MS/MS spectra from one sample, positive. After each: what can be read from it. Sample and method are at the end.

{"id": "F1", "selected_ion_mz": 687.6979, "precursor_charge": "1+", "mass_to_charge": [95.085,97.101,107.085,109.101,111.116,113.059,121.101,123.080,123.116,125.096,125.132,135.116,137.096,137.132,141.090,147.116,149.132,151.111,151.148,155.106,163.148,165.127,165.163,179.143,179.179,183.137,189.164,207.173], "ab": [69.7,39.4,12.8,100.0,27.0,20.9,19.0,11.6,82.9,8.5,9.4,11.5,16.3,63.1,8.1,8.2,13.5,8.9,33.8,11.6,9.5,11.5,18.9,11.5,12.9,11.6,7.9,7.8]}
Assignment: Candidate ion formulas, none certain: C47H91O2+ (100% of fragment height). The first would be C47H90O2 as [M+H]+. If C47H91O2+: fragments: 207.173 C14H23O+, 189.164 C14H21+, 183.137 C11H19O2+, 179.179 C13H23+, 179.143 C12H19O+, 165.163 C12H21+, 165.127 C11H17O+, 163.148 C12H19+, 155.106 C9H15O2+, 151.148 C11H19+, 151.111 C10H15O+, 149.132 C11H17+, 147.116 C11H15+, 141.090 C8H13O2+, 137.132 C10H17+, 137.096 C9H13O+, 135.116 C10H15+, 125.132 C9H17+, 125.096 C8H13O+, 123.116 C9H15+, 123.080 C8H11O+, 121.101 C9H13+, 113.059 C6H9O2+, 111.116 C8H15+, 109.101 C8H13+, 107.085 C8H11+, 97.101 C7H13+, 95.085 C7H11+. RT = 69.5 min

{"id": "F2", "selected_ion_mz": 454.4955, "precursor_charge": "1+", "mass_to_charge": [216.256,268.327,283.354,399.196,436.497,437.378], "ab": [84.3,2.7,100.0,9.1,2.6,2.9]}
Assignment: Composition C30H64NO+; not identified further. This scan alone may not settle the call. Much of the strong signal is not assigned to this ion. RT = 69.8 min

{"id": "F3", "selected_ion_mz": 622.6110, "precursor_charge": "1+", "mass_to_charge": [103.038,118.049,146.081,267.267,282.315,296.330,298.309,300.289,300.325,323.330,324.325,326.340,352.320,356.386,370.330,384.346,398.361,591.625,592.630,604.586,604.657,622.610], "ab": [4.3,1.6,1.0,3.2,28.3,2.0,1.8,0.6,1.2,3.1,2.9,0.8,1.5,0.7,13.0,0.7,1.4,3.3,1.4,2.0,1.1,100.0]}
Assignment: Ion formula probably C40H80NO3+. This scan alone may not settle the call. Confidence 0.72. RT = 69.9 min.
Fragment ions: 103.038 = C4H7O3+ | 118.049 = C4H8NO3+ | 267.267 = C18H35O+ | 282.315 = C19H40N+ | 296.330 = C20H42N+ | 298.309 = C19H40NO+ | 300.325 = C19H42NO+ | 323.330 = C22H43O+ | 324.325 = C21H42NO+ | 352.320 = C22H42NO2+ | 370.330 = C22H44NO3+ | 398.361 = C24H48NO3+ | 622.610 = C40H80NO3+ precursor

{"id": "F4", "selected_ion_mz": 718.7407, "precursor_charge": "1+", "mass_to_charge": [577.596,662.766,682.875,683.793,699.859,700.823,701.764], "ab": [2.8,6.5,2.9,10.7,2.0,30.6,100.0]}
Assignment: Ion formula probably C48H96NO2+. This scan alone may not settle the call. Much of the strong signal is not assigned to this ion. RT = 70.0 min

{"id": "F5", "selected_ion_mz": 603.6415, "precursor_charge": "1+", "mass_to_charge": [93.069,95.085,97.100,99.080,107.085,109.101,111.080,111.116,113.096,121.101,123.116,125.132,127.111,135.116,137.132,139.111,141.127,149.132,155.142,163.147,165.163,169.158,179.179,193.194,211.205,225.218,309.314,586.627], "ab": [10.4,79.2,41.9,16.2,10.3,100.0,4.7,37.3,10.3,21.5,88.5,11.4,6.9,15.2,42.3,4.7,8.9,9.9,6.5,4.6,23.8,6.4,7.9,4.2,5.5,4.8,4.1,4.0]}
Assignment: Ion formula probably C42H83O+. This scan alone may not settle the call. Confidence 0.73. RT = 70.0 min.
Fragment ions: 93.069 = C7H9+ | 95.085 = C7H11+ | 97.100 = C7H13+ | 99.080 = C6H11O+ | 107.085 = C8H11+ | 109.101 = C8H13+ | 111.080 = C7H11O+ | 111.116 = C8H15+ | 113.096 = C7H13O+ | 121.101 = C9H13+ | 123.116 = C9H15+ | 125.132 = C9H17+ | 127.111 = C8H15O+ | 135.116 = C10H15+ | 137.132 = C10H17+ | 139.111 = C9H15O+ | 141.127 = C9H17O+ | 149.132 = C11H17+ | 155.142 = C10H19O+ | 163.147 = C12H19+ | 165.163 = C12H21+ | 169.158 = C11H21O+ | 179.179 = C13H23+ | 193.194 = C14H25+ | 211.205 = C14H27O+ | 309.314 = C21H41O+

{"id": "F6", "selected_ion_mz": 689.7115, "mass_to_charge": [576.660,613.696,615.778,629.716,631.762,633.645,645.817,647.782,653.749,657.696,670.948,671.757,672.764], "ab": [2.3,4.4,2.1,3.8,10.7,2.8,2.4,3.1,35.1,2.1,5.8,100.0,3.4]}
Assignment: Likely inorganic or metal-containing ion. Confidence 0.65. RT = 70.0 min

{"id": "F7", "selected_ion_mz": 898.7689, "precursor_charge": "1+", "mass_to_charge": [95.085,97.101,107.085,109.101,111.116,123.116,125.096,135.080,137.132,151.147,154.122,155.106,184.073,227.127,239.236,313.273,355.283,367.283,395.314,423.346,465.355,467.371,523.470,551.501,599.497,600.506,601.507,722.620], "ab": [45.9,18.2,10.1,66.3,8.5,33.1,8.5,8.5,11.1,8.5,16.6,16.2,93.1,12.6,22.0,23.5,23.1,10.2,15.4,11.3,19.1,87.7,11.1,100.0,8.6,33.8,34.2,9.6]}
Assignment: By mass alone: 155.106 C9H15O2+, 154.122 C9H16NO+, 151.147 C11H19+, 137.132 C10H17+, 135.080 C9H11O+, 125.096 C8H13O+, 123.116 C9H15+, 111.116 C8H15+, 109.101 C8H13+, 107.085 C8H11+, 97.101 C7H13+, 95.085 C7H11+. RT = 70.1 min

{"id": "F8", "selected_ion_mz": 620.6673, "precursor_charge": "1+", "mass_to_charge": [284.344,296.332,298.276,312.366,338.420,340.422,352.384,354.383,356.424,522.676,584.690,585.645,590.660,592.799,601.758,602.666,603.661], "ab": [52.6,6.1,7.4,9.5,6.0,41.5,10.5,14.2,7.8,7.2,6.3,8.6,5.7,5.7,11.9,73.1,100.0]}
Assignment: Ion formula probably C42H86NO+. This scan alone may not settle the call. RT = 70.2 min

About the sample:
Species: Homo sapiens
MS platform: LTQ Orbitrap Velos
Time: 48 h
Method: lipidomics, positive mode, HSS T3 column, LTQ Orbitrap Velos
Treatment: mock infection
Material: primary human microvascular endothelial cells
Extract: MPLEx chloroform phase (lipids)
Project: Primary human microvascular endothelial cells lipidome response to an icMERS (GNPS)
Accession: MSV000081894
